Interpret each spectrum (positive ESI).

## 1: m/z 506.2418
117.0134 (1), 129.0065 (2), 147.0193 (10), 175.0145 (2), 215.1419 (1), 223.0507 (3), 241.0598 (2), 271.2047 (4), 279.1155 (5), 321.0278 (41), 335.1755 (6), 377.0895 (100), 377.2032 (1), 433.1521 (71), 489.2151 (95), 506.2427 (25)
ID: Ion C23H42NO7P2+, likely [M+NH4]+ of C23H38O7P2; structure open. (p = 0.81). RT 2.2 min.
Ranked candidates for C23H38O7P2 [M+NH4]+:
CC(C)(C)c1cc(C(C)(C)C)c(OP2OCC3(CO2)COP(=O)(O)OC3)c(C(C)(C)C)c1 (in silico), p=18%
not listed, p=82%
Peak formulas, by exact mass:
279.1155 = C15H20O3P+
321.0278 = C11H15O7P2+
377.0895 = C15H23O7P2+
433.1521 = C19H31O7P2+ (C4H11N lost)
489.2151 = C23H39O7P2+ (NH3 lost)
506.2427 = C23H42NO7P2+ precursor

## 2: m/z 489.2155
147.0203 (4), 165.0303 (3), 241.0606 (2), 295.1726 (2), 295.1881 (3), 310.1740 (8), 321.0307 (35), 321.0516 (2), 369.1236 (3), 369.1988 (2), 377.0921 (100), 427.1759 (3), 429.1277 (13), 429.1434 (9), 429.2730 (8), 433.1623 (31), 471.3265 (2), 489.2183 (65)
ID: Ion formula probably C23H39O7P2+. This ion alone may not settle the call. (p = 0.78). RT 2.2 min.
Peak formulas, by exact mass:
147.0203 = C5H8O3P+
377.0921 = C15H23O7P2+
489.2183 = C23H39O7P2+ precursor

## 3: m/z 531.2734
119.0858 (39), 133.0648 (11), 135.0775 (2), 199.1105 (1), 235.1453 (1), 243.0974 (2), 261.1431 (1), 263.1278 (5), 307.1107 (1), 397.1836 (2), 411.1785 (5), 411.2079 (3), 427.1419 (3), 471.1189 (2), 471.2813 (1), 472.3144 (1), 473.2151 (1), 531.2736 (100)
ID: Ion formula probably C33H39O6+. This ion alone may not settle the call. (p = 0.70). RT 2.2 min.
Peak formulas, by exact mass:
119.0858 = C9H11+
133.0648 = C9H9O+
263.1278 = C15H19O4+
411.1785 = C24H27O6+
531.2736 = C33H39O6+ precursor

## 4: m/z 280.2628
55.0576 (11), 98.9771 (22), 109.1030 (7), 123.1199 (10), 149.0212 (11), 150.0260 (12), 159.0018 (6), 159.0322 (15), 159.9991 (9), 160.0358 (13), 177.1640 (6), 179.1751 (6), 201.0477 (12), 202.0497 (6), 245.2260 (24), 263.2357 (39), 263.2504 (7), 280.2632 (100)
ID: The ion is C18H34NO+. RT 2.3 min.

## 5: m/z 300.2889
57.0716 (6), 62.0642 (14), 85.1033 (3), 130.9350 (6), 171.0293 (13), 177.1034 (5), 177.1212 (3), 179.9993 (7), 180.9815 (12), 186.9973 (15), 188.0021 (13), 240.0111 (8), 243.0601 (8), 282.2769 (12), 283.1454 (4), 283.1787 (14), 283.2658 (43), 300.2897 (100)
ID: The ion is C18H38NO2+. RT 2.3 min.

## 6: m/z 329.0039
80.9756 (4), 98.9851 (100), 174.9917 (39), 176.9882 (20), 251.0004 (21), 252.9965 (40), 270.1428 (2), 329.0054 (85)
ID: Ion formula probably C9H19Cl3O4P+. What was isolated is the M+2 isotope of that ion. RT 2.5 min.

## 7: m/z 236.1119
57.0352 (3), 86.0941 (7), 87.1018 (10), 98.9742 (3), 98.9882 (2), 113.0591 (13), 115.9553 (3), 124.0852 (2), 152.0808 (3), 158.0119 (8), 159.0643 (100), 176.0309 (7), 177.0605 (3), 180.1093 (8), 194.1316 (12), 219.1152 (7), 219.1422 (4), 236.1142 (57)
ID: Likely triacetin, CC(=O)OCC(COC(C)=O)OC(C)=O (C9H14O6, [M+NH4]+). A better scan would help confirm this. (p = 0.75). RT 2.5 min.
Ranked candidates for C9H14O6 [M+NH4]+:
triacetin, CC(=O)OCC(COC(C)=O)OC(C)=O, p=75%
not listed, p=25%
Peak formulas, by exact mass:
113.0591 = C6H9O2+
159.0643 = C7H11O4+ (C2H7NO2 lost)
236.1142 = C9H18NO6+ precursor

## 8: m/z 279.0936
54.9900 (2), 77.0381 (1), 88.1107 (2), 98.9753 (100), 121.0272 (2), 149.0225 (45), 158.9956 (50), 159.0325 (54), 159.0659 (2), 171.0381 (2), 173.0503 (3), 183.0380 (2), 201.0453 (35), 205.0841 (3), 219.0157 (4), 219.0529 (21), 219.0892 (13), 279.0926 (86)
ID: The ion is C18H16OP+. Much of the strong signal is not assigned to this ion. RT 2.5 min.

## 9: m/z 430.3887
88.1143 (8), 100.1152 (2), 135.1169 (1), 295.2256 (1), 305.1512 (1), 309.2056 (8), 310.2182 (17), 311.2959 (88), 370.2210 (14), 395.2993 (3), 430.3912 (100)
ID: Formula candidates: C25H52NO4+ (35% of fragment height). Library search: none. RT 2.6 min.

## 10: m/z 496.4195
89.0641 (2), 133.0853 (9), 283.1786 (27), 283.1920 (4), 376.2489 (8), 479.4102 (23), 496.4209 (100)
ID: Ion formula probably C26H58NO7+. RT 2.6 min.

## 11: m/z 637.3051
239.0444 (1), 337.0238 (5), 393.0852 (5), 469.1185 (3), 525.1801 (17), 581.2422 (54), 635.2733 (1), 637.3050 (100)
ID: Ion formula probably C33H51O8P2+. This ion alone may not settle the call. (p = 0.76). RT 2.6 min.
Peak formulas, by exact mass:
337.0238 = C11H15O8P2+
393.0852 = C15H23O8P2+
469.1185 = C21H27O8P2+
525.1801 = C25H35O8P2+
581.2422 = C29H43O8P2+ (C4H8 lost)
637.3050 = C33H51O8P2+ precursor

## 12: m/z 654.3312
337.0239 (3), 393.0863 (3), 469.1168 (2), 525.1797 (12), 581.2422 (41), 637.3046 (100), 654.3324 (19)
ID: [M+NH4]+ of C33H50O8P2; best candidate, uncertain: CC(C)(C)c1ccc(OP2(=O)OCC3(CO2)COP(=O)(Oc2ccc(C(C)(C)C)cc2C(C)(C)C)OC3)c(C(C)(C)C)c1. (p = 0.63). RT 2.6 min.
Ranked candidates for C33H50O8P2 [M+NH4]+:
CC(C)(C)c1ccc(OP2(=O)OCC3(CO2)COP(=O)(Oc2ccc(C(C)(C)C)cc2C(C)(C)C)OC3)c(C(C)(C)C)c1, p=63%
not listed, p=37%
Peak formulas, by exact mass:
525.1797 = C25H35O8P2+
581.2422 = C29H43O8P2+ (C4H11N lost)
637.3046 = C33H51O8P2+ (NH3 lost)
654.3324 = C33H54NO8P2+ precursor

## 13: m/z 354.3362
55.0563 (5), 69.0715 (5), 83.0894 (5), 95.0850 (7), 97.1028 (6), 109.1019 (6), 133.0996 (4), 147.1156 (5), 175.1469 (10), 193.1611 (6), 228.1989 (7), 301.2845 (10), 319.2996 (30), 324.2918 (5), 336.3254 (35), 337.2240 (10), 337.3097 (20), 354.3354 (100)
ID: The ion is C22H44NO2+. A better scan would help confirm this. (p = 0.97). RT 2.6 min.
Peak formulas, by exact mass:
95.0850 = C7H11+
109.1019 = C8H13+
319.2996 = C22H39O+ (H2O + NH3 lost)
336.3254 = C22H42NO+ (H2O lost)
337.3097 = C22H41O2+ (NH3 lost)
354.3354 = C22H44NO2+ precursor

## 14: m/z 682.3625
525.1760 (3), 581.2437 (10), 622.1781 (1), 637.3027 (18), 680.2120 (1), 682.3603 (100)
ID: Mass differences fit C2H7N to 637.3027. Formula candidates: C35H56NO10S+ (83% of fragment height). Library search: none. RT 2.6 min.

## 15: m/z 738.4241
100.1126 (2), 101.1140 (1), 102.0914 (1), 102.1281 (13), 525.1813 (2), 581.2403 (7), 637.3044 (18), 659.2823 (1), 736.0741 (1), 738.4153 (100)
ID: Fragments with one fitting formula: 102.1281 C6H16N+, 100.1126 C6H14N+. No confident formula. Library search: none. RT 2.7 min.

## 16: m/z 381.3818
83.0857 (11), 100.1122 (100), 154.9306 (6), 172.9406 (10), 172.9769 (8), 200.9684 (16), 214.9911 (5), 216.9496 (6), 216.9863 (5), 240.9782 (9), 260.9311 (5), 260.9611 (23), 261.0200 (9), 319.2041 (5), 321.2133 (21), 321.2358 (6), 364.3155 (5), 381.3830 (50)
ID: Ion formula probably C24H49N2O+. A better scan would help confirm this. (p = 0.74). RT 2.8 min.
Peak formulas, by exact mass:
83.0857 = C6H11+
100.1122 = C6H14N+
381.3830 = C24H49N2O+ precursor

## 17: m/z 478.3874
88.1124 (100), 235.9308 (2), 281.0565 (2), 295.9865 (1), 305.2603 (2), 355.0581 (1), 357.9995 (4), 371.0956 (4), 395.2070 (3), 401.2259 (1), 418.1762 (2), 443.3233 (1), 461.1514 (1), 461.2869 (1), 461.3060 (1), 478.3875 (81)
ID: Ion formula probably C29H52NO4+. A better scan would help confirm this. (p = 0.84). RT 2.8 min.
Peak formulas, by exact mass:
88.1124 = C5H14N+
478.3875 = C29H52NO4+ precursor

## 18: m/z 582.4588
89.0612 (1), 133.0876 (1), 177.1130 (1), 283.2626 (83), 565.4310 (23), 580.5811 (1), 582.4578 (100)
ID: [M+NH4]+ of C30H60O9; a weak lead is CCCCCCCCCCCCCCCC(=O)OCCOCCOCCOCCOCCOCCOCCO or something close to it. Class: Fatty Acyls. A better scan would help confirm this. (p = 0.65). RT 2.8 min.
Ranked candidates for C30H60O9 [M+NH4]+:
CCCCCCCCCCCCCCCC(=O)OCCOCCOCCOCCOCCOCCOCCO, p=65%
not listed, p=35%
Peak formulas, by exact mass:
283.2626 = C18H35O2+
565.4310 = C30H61O9+ (NH3 lost)
582.4578 = C30H64NO9+ precursor

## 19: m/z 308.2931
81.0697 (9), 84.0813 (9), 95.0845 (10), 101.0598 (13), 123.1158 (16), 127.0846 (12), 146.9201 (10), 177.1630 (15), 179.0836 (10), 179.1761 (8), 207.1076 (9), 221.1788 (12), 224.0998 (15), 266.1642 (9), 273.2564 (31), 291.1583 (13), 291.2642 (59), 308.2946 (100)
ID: Mass differences fit H2O + NH3 to 273.2564. Fragments with one fitting formula: 84.0813 C5H10N+, 81.0697 C6H9+. No confident formula. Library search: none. RT 2.9 min.

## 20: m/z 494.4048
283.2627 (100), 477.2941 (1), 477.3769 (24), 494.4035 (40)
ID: Ion C26H56NO7+, likely [M+NH4]+ of C26H52O7; structure open. Much of the strong signal is not assigned to this ion. RT 3.0 min.

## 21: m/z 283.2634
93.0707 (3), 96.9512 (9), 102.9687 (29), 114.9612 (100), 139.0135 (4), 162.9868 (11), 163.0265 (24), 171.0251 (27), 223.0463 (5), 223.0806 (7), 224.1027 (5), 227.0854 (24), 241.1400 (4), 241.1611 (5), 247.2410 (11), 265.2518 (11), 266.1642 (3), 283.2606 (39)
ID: Ion formula probably C18H35O2+. Much of the strong signal is not assigned to this ion. RT 3.1 min.

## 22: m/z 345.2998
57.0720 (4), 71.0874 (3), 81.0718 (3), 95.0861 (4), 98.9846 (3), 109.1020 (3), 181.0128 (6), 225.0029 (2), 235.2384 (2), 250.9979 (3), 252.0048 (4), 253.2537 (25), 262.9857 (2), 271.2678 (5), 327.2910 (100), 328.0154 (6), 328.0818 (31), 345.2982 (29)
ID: Tentatively the lipid MG 17:0 (C20H40O4, [M+H]+). A better scan would help confirm this. (p = 0.50). RT 3.1 min.
Peak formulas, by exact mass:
95.0861 = C7H11+
253.2537 = C17H33O+ (C3H8O3 lost)
327.2910 = C20H39O3+ (H2O lost)
345.2982 = C20H41O4+ precursor

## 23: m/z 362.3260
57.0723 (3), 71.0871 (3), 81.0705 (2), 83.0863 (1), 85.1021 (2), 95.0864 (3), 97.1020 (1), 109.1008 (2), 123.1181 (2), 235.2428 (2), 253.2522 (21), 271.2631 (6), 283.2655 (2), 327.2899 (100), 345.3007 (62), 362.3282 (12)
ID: Likely the lipid MG 17:0 (C20H40O4, [M+NH4]+). (p = 0.83). RT 3.1 min.
Peak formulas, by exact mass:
253.2522 = C17H33O+
271.2631 = C17H35O2+ (C3H9NO2 lost)
327.2899 = C20H39O3+ (H2O + NH3 lost)
345.3007 = C20H41O4+ (NH3 lost)
362.3282 = C20H44NO4+ precursor

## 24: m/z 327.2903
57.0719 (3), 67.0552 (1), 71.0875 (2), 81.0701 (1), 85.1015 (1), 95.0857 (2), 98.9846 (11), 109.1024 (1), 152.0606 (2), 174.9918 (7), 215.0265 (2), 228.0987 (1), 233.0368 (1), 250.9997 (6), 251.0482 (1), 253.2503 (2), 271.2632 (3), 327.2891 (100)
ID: Ion formula probably C20H39O3+. The call may need more than this one scan. RT 3.2 min.

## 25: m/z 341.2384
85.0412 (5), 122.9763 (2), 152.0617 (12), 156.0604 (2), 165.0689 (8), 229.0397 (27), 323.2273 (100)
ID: Reads as calcium adduct ion (CaC18H37O3+). (p = 0.53). RT 3.2 min.

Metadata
Sample origin: Homo sapiens
This injection: material: plasma
Title: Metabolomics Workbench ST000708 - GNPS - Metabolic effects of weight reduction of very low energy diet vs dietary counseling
